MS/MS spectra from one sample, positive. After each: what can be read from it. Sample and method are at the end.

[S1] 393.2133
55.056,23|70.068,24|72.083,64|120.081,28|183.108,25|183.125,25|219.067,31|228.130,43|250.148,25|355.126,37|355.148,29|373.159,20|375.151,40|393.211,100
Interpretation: Tentative composition C19H29N4O5+. This ion alone may not settle the call. Observed at 9.7 min.

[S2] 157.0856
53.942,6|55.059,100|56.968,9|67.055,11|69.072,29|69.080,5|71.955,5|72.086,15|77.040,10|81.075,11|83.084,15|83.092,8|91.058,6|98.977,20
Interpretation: Composition C8H13O3+; not identified further. Much of the strong signal is not assigned to this ion. Observed at 9.7 min.

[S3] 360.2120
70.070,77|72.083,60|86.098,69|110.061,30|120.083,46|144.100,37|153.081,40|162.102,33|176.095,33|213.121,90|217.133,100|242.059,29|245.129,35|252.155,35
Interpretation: Tentative composition C16H30N3O6+. The call may need more than this one scan. Observed at 9.7 min.

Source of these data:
Source given for the study: vinegar
Instrument: Agilent 5977B,  TripleTOF5600
Material: commercial vinegar
Study: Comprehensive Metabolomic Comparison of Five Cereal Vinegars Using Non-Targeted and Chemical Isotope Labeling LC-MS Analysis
Keywords: GC-MS, LC-MS
